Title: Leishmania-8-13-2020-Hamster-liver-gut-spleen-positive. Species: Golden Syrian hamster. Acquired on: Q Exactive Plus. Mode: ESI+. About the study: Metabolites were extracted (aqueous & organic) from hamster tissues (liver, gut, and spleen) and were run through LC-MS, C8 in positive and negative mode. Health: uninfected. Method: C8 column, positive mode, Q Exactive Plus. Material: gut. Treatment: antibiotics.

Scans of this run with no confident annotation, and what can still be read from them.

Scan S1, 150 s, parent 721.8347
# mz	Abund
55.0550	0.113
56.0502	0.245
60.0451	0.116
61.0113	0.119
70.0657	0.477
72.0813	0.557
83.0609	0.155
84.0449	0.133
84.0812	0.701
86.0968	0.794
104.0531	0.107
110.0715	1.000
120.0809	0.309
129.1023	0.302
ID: By mass alone: 120.0809 C8H10N+, 110.0715 C5H8N3+, 86.0968 C5H12N+, 84.0812 C5H10N+, 84.0449 C4H6NO+, 83.0609 C4H7N2+, 72.0813 C4H10N+, 70.0657 C4H8N+, 60.0451 C2H6NO+, 56.0502 C3H6N+, 55.0550 C4H7+. Commonly read as 120.0809 (phenylalanine immonium), 110.0715 (histidine immonium), 86.0968 (leucine or isoleucine immonium), though other structures fit.

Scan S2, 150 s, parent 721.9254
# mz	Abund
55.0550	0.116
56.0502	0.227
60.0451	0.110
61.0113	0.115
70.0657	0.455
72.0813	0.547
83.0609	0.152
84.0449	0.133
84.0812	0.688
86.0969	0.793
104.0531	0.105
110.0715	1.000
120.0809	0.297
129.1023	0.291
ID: By mass alone: 120.0809 C8H10N+, 110.0715 C5H8N3+, 86.0969 C5H12N+, 84.0812 C5H10N+, 84.0449 C4H6NO+, 83.0609 C4H7N2+, 72.0813 C4H10N+, 70.0657 C4H8N+, 60.0451 C2H6NO+, 56.0502 C3H6N+, 55.0550 C4H7+. Commonly read as 120.0809 (phenylalanine immonium), 110.0715 (histidine immonium), 86.0969 (leucine or isoleucine immonium), though other structures fit.

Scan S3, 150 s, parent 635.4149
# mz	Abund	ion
55.0550	0.147	C4H7+
56.0502	0.302	C3H6N+
60.0451	0.153	C2H6NO+
61.0113	0.167
70.0657	0.556	C4H8N+
72.0813	0.744	C4H10N+
83.0609	0.156	C4H7N2+
84.0449	0.182	C4H6NO+
84.0812	0.758	C5H10N+
86.0969	0.989	C5H12N+
104.0531	0.146
110.0715	1.000	C5H8N3+
120.0809	0.347	C8H10N+
129.1023	0.308	C6H13N2O+
ID: Ion formula probably C32H55N6O7+. Another ion of the same compound would help confirm this. Estimated probability 0.55.

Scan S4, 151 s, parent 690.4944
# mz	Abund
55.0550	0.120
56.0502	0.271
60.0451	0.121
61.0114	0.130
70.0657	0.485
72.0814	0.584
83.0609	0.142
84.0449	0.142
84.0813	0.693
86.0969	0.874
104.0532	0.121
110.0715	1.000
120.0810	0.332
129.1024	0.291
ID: By mass alone: 120.0810 C8H10N+, 110.0715 C5H8N3+, 86.0969 C5H12N+, 84.0813 C5H10N+, 84.0449 C4H6NO+, 83.0609 C4H7N2+, 72.0814 C4H10N+, 70.0657 C4H8N+, 60.0451 C2H6NO+, 56.0502 C3H6N+, 55.0550 C4H7+. Commonly read as 120.0810 (phenylalanine immonium), 110.0715 (histidine immonium), 86.0969 (leucine or isoleucine immonium), though other structures fit.

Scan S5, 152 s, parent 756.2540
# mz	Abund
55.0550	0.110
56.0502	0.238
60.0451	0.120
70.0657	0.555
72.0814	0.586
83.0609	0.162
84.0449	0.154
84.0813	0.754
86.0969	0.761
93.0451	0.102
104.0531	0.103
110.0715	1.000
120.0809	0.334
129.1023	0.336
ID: By mass alone: 120.0809 C8H10N+, 110.0715 C5H8N3+, 93.0451 C5H5N2+, 86.0969 C5H12N+, 84.0813 C5H10N+, 84.0449 C4H6NO+, 83.0609 C4H7N2+, 72.0814 C4H10N+, 70.0657 C4H8N+, 60.0451 C2H6NO+, 56.0502 C3H6N+, 55.0550 C4H7+. Commonly read as 120.0809 (phenylalanine immonium), 110.0715 (histidine immonium), 86.0969 (leucine or isoleucine immonium), though other structures fit.

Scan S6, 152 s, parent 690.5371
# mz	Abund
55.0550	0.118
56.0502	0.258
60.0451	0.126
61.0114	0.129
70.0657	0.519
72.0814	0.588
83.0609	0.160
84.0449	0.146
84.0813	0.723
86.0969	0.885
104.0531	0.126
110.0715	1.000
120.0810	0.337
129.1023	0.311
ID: By mass alone: 120.0810 C8H10N+, 110.0715 C5H8N3+, 86.0969 C5H12N+, 84.0813 C5H10N+, 84.0449 C4H6NO+, 83.0609 C4H7N2+, 72.0814 C4H10N+, 70.0657 C4H8N+, 60.0451 C2H6NO+, 56.0502 C3H6N+, 55.0550 C4H7+. Commonly read as 120.0810 (phenylalanine immonium), 110.0715 (histidine immonium), 86.0969 (leucine or isoleucine immonium), though other structures fit.

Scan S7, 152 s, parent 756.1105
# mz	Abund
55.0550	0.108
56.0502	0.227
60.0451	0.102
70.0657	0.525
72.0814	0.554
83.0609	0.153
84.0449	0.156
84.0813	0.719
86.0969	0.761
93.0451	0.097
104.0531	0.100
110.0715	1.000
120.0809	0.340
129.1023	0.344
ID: By mass alone: 120.0809 C8H10N+, 110.0715 C5H8N3+, 93.0451 C5H5N2+, 86.0969 C5H12N+, 84.0813 C5H10N+, 84.0449 C4H6NO+, 83.0609 C4H7N2+, 72.0814 C4H10N+, 70.0657 C4H8N+, 60.0451 C2H6NO+, 56.0502 C3H6N+, 55.0550 C4H7+. Commonly read as 120.0809 (phenylalanine immonium), 110.0715 (histidine immonium), 86.0969 (leucine or isoleucine immonium), though other structures fit.

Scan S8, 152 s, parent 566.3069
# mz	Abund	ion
56.0502	0.063	C3H6N+
70.0657	0.259	C4H8N+
72.0814	0.204	C4H10N+
84.0449	0.091	C4H6NO+
84.0812	0.392	C5H10N+
86.0969	0.601	C5H12N+
104.1074	0.062	C5H14NO+
110.0715	0.132
120.0809	0.154	C8H10N+
124.9999	0.195
129.1023	0.162
136.0758	0.123	C8H10NO+
184.0734	1.000
566.3087	0.146	C24H50NNaO10P+ precursor
ID: Ion formula probably C24H50NNaO10P+. Another ion of the same compound would help confirm this. Estimated probability 0.58.

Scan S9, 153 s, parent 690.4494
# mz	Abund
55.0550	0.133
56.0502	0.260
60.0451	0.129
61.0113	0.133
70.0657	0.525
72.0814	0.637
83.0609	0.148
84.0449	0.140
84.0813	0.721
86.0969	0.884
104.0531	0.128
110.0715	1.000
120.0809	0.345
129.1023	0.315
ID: By mass alone: 120.0809 C8H10N+, 110.0715 C5H8N3+, 86.0969 C5H12N+, 84.0813 C5H10N+, 84.0449 C4H6NO+, 83.0609 C4H7N2+, 72.0814 C4H10N+, 70.0657 C4H8N+, 60.0451 C2H6NO+, 56.0502 C3H6N+, 55.0550 C4H7+. Commonly read as 120.0809 (phenylalanine immonium), 110.0715 (histidine immonium), 86.0969 (leucine or isoleucine immonium), though other structures fit.

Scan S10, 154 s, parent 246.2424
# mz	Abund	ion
55.0549	0.030	C4H7+
57.0706	0.073	C4H9+
69.0705	0.030	C5H9+
70.0657	0.100
81.0703	0.029	C6H9+
88.0761	0.127
102.0915	0.029
106.0865	0.069
109.1013	0.038	C8H13+
205.1314	0.030
226.1800	0.039
228.1860	0.178
228.2322	0.055	C14H30NO+ (H2O lost)
246.2425	1.000	C14H32NO2+ precursor
ID: Ion formula C14H32NO2+; adduct and structure open. Estimated probability 0.98.

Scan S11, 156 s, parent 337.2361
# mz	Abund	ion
67.0548	0.213	C5H7+
81.0704	0.225	C6H9+
93.0702	0.152	C7H9+
105.0702	0.192	C8H9+
119.0856	0.171	C9H11+
131.0856	0.176	C10H11+
143.0854	0.160	C11H11+
157.1012	0.223	C12H13+
171.1166	0.173	C13H15+
183.1169	0.210	C14H15+
209.1324	1.000
227.1429	0.384
301.2156	0.407	C20H29O2+ (2 H2O lost)
319.2432	0.506
ID: Ion C20H33O4+, likely [M+H]+ of C20H32O4; structure open. Estimated probability 0.75.

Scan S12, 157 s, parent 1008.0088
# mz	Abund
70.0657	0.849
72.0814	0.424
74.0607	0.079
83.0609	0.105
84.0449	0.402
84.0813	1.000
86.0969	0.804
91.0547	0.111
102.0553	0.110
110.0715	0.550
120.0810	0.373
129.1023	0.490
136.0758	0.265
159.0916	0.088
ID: By mass alone: 159.0916 C10H11N2+, 120.0810 C8H10N+, 110.0715 C5H8N3+, 102.0553 C4H8NO2+, 91.0547 C7H7+, 86.0969 C5H12N+, 84.0813 C5H10N+, 84.0449 C4H6NO+, 83.0609 C4H7N2+, 74.0607 C3H8NO+, 72.0814 C4H10N+, 70.0657 C4H8N+. Commonly read as 120.0810 (phenylalanine immonium), 110.0715 (histidine immonium), 86.0969 (leucine or isoleucine immonium), though other structures fit.

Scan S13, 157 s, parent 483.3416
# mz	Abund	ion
55.0549	0.130	C4H7+
70.0657	0.329	C4H8N+
76.0399	0.324	C2H6NO2+
84.0811	0.291	C5H10N+
86.0967	0.265	C5H12N+
110.0715	0.262
159.1169	0.152	C12H15+
209.1325	0.222	C16H17+
319.2418	0.215	C24H31+
337.2533	0.302	C24H33O+
412.2841	1.000	C26H38NO3+ (H9NO3 lost)
430.2946	0.636	C26H40NO4+ (2 H2O + NH3 lost)
448.3041	0.250
466.3140	0.136
ID: [M+NH4]+ of C26H43NO6; best candidate, uncertain: glycocholic acid, CC(CCC(=O)NCC(=O)O)C1CCC2C3C(O)CC4CC(O)CCC4(C)C3CC(O)C12C. Class: Steroids and steroid derivatives. Estimated probability 0.65.
Ranked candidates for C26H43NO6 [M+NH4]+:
glycocholic acid, CC(CCC(=O)NCC(=O)O)C1CCC2C3C(O)CC4CC(O)CCC4(C)C3CC(O)C12C: 0.65
glycohyocholic acid, CC(CCC(=O)NCC(=O)O)C1CCC2C3C(O)C(O)C4CC(O)CCC4(C)C3CCC12C: 0.06
CC(CCC(=O)NCC(=O)O)C1CCC2C3(O)CCC4CC(O)CCC4(C)C3CC(O)C12C: 0.03
not listed: 0.26

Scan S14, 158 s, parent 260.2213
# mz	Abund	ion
56.0502	0.053	C3H6N+
57.0706	0.340	C4H9+
58.0658	0.031
70.0657	0.044	C4H8N+
98.0968	1.000	C6H12N+
116.1072	0.759	C6H14NO+
127.1118	0.051	C8H15O+
134.1176	1.000	C6H16NO2+
185.1536	0.120	C11H21O2+ (C3H9NO lost)
242.2111	0.709	C14H28NO2+ (H2O lost)
260.2216	0.395	C14H30NO3+ precursor
ID: [M+H]+ of C14H29NO3; best candidate, uncertain: N,N-bis(2-hydroxypropyl)octanamide, CCCCCCCC(=O)N(CC(C)O)CC(C)O. Class: Fatty Acyls. Estimated probability 0.66.
Ranked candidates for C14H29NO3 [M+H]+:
N,N-bis(2-hydroxypropyl)octanamide, CCCCCCCC(=O)N(CC(C)O)CC(C)O: 0.66
not listed: 0.34

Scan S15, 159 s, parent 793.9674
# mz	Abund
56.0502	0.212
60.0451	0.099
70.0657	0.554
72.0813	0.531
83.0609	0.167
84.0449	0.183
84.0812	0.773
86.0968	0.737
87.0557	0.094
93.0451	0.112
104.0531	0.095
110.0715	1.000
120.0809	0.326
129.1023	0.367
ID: By mass alone: 120.0809 C8H10N+, 110.0715 C5H8N3+, 93.0451 C5H5N2+, 87.0557 C3H7N2O+, 86.0968 C5H12N+, 84.0812 C5H10N+, 84.0449 C4H6NO+, 83.0609 C4H7N2+, 72.0813 C4H10N+, 70.0657 C4H8N+, 60.0451 C2H6NO+, 56.0502 C3H6N+. Commonly read as 120.0809 (phenylalanine immonium), 110.0715 (histidine immonium), 86.0968 (leucine or isoleucine immonium), though other structures fit.

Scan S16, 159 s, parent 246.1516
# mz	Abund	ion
55.0550	0.111	C4H7+
58.9957	0.233	C2H3S+
67.0549	0.138	C5H7+
69.0705	0.173	C5H9+
76.0221	0.102	C2H6NS+
81.0704	0.250	C6H9+
83.0860	0.107	C6H11+
86.9903	0.122	C3H3OS+
87.0268	0.187	C4H7S+
101.0424	0.069	C5H9S+
142.1590	0.322	C9H20N+
200.1469	0.161	C11H22NS+ (CH2O2 lost)
229.1255	0.405	C12H21O2S+ (NH3 lost)
246.1519	1.000	C12H24NO2S+ precursor
ID: Likely 2-octyl-1,3-thiazolidine-4-carboxylic acid, CCCCCCCCC1NC(C(=O)O)CS1 (C12H23NO2S, [M+H]+). Class: Carboxylic acids and derivatives. Estimated probability 0.70.
Ranked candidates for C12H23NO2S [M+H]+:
2-octyl-1,3-thiazolidine-4-carboxylic acid, CCCCCCCCC1NC(C(=O)O)CS1: 0.70
not listed: 0.30

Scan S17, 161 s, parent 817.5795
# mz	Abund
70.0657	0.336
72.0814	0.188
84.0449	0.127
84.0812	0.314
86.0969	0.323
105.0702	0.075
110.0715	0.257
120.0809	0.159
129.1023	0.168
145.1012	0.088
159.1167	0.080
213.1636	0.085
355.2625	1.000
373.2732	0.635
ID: By mass alone: 159.1167 C12H15+, 145.1012 C11H13+, 120.0809 C8H10N+, 110.0715 C5H8N3+, 105.0702 C8H9+, 86.0969 C5H12N+, 84.0812 C5H10N+, 84.0449 C4H6NO+, 72.0814 C4H10N+, 70.0657 C4H8N+. Commonly read as 120.0809 (phenylalanine immonium), 110.0715 (histidine immonium), 86.0969 (leucine or isoleucine immonium), though other structures fit.

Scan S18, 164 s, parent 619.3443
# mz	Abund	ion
70.0657	0.107	C4H8N+ pyrrolinium (proline/pyrrolidine immonium)
72.0814	0.070	C4H10N+
84.0812	0.084	C5H10N+
86.0969	0.091	C5H12N+
110.0716	0.113	C5H8N3+
120.0810	0.054	C8H10N+
129.1021	0.040
148.0733	0.182	C7H11NNaO+
184.0733	0.041	C10H11NNaO+
202.0838	0.581
315.1674	1.000
327.1677	0.268
619.3458	0.346	C33H48N4NaO6+ precursor
ID: Likely Stercobilinogen, CCC1C(=O)NC(Cc2[nH]c(Cc3[nH]c(CC4NC(=O)C(C)C4CC)c(C)c3CCC(=O)O)c(CCC(=O)O)c2C)C1C (C33H48N4O6, [M+Na]+). A better scan would help confirm this. Estimated probability 0.72.
Ranked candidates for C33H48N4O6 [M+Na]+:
Stercobilinogen, CCC1C(=O)NC(Cc2[nH]c(Cc3[nH]c(CC4NC(=O)C(C)C4CC)c(C)c3CCC(=O)O)c(CCC(=O)O)c2C)C1C: 0.72
not listed: 0.28

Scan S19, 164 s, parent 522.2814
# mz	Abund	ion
55.0550	0.121	C4H7+
67.0549	0.259	C5H7+
69.0705	0.158	C5H9+
81.0704	0.257	C6H9+
88.0397	0.314	C3H6NO2+
93.0703	0.072	C7H9+
95.0859	0.202	C7H11+
98.9845	0.143	H4O4P+
106.0502	0.138	C3H8NO3+
109.1014	0.080	C8H13+
155.0101	0.072	C3H8O5P+
184.0734	0.111	C5H15NO4P+
263.2370	0.085	C18H31O+
337.2732	1.000	C21H37O3+
ID: Probably LPS 18:2, C24H44NO9P, as [M+H]+. Estimated probability 0.82.

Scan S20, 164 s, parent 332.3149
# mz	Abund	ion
57.0706	0.068	C4H9+
70.0657	0.133	C4H8N+
71.0862	0.030	C5H11+
74.0607	0.014	C3H8NO+
85.1015	0.014	C6H13+
86.0968	0.023	C5H12N+
88.0761	0.222	C4H10NO+
102.0916	0.092	C5H12NO+
136.0618	0.044
149.0601	0.018
150.1123	0.022	C6H16NO3+
270.2787	0.338	C17H36NO+ (C2H6O2 lost)
314.3041	0.028
332.3154	1.000	C19H42NO3+ precursor
ID: Ion C19H42NO3+, likely [M+H]+ of C19H41NO3; structure open. Class: Organonitrogen compounds. Estimated probability 0.90.
Ranked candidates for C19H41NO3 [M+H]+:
CCCCCCCCCCCCCN(CCO)CCOCCO (in silico): 0.20
not listed: 0.80

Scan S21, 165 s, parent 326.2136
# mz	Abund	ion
67.0548	0.138	C5H7+
69.0705	0.178	C5H9+ (*CC=C(C)C)
79.0547	0.084	C6H7+
81.0704	1.000	C6H9+
93.0703	0.199	C7H9+
95.0859	0.439	C7H11+
107.0858	0.132	C8H11+
109.1015	0.246	C8H13+
121.1013	0.204	C9H13+
122.0271	0.383	C3H8NO2S+
123.1169	0.171	C9H15+ (*C=C(C)CCC=C(C)C)
135.1169	0.146	C10H15+
137.1326	0.089	C10H17+ (*CC=C(C)CCC=C(C)C)
149.1324	0.255	C11H17+
ID: Likely S-farnesylcysteine, CC(C)=CCCC(C)=CCCC(C)=CCSCC(N)C(=O)O (C18H31NO2S, [M+H]+). Class: Prenol lipids. Estimated probability 0.70.
Ranked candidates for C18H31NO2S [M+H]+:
S-farnesylcysteine, CC(C)=CCCC(C)=CCCC(C)=CCSCC(N)C(=O)O: 0.70
CC(C)=CCCC(C)=CCCC(C)=CCNC(CS)C(=O)O: 0.08
not listed: 0.22

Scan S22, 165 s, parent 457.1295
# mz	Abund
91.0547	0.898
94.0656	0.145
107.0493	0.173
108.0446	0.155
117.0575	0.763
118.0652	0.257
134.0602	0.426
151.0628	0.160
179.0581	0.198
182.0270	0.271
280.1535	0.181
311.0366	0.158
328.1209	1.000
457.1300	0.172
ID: By mass alone: 118.0652 C8H8N+, 108.0446 C6H6NO+, 94.0656 C6H8N+, 91.0547 C7H7+. Commonly read as 91.0547 (benzyl or tropylium), though other structures fit.

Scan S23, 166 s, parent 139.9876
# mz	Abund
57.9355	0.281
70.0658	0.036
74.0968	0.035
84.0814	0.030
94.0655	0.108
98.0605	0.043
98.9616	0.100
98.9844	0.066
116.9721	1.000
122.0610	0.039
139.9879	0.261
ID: Reads as inorganic or metal-containing ion. A better scan would help confirm this. Estimated probability 0.78.

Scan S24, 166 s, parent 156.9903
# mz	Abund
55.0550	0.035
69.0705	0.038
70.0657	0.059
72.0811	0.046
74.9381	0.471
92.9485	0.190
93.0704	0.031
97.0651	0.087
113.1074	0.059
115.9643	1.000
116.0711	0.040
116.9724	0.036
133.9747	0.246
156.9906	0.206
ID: Reads as inorganic or metal-containing ion. Estimated probability 0.80.

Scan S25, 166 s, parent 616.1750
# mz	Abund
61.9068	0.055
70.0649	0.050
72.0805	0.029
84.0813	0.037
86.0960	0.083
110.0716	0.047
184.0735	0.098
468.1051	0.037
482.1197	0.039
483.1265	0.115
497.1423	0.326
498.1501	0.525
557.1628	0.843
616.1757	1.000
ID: Candidate ion formulas, none certain: C28H30N3O13+ 0.09. By mass alone: 110.0716 C5H8N3+, 86.0960 C5H12N+, 70.0649 C4H8N+.

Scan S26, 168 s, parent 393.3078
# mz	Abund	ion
57.0706	0.041	C4H9+
71.0861	0.028	C5H11+
72.0815	0.018	C4H10N+
81.0703	0.031	C6H9+
86.0970	0.020	C5H12N+
95.0858	0.032	C7H11+
126.0527	0.219	C4H9NNaO2+
155.0103	0.022
184.0729	0.017
268.2635	0.150	C17H34NO+
290.2448	0.171	C17H33NNaO+
335.3034	0.221	C19H40N2NaO+ (C2H2O2 lost)
357.2688	0.029
393.3080	1.000	C21H42N2NaO3+ precursor
ID: Likely Myristamidopropyl betaine, CCCCCCCCCCCCCC(=O)NCCC[N+](C)(C)CC(=O)[O-] or a close isomer (C21H42N2O3, [M+Na]+). Class: Carboxylic acids and derivatives. Estimated probability 0.71.
Ranked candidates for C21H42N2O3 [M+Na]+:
Myristamidopropyl betaine, CCCCCCCCCCCCCC(=O)NCCC[N+](C)(C)CC(=O)[O-]: 0.71
not listed: 0.29

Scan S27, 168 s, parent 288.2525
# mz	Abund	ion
57.0706	0.200	C4H9+
70.0657	0.207	C4H8N+
71.0861	0.176	C5H11+
81.0704	0.088	C6H9+
85.1017	0.082	C6H13+
88.0761	0.236	C4H10NO+
98.0968	1.000	C6H12N+
106.0866	0.256	C4H12NO2+
116.1072	0.743	C6H14NO+
134.1176	0.964	C6H16NO2+
213.1848	0.088	C13H25O2+ (C3H9NO lost)
270.2422	0.678	C16H32NO2+ (H2O lost)
270.2777	0.125
288.2532	0.391	C16H34NO3+ precursor
ID: [M+H]+ of C16H33NO3; best candidate, uncertain: N,N-bis(2-hydroxypropyl)decanamide, CCCCCCCCCC(=O)N(CC(C)O)CC(C)O. Class: Fatty Acyls. Estimated probability 0.54.
Ranked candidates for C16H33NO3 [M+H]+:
N,N-bis(2-hydroxypropyl)decanamide, CCCCCCCCCC(=O)N(CC(C)O)CC(C)O: 0.54
not listed: 0.46

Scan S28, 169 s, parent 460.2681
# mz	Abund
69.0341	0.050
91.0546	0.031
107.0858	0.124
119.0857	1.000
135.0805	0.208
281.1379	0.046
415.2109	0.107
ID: Candidate ion formulas, none certain: C26H38NO6+ 0.85. Assuming C26H38NO6+: fragment formulas: 415.2109 C24H31O6+, 281.1379 C15H21O5+, 135.0805 C9H11O+, 119.0857 C9H11+, 107.0858 C8H11+, 69.0341 C4H5O+. Precursor loses C2H7N to 415.2109.

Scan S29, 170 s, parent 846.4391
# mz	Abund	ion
69.0341	0.070	C4H5O+
70.0657	0.066	C4H8N+
72.0813	0.034
84.0812	0.064	C5H10N+
86.0969	0.059	C5H12N+
91.0546	0.049	C7H7+
107.0858	0.172	C8H11+
110.0715	0.057
119.0856	1.000	C9H11+
129.1023	0.033
135.0804	0.265	C9H11O+
281.1380	0.058	C15H21O5+
415.2109	0.286	C24H31O6+
ID: Ion formula probably C48H64NO12+. Another ion of the same compound would help confirm this. Estimated probability 0.71.
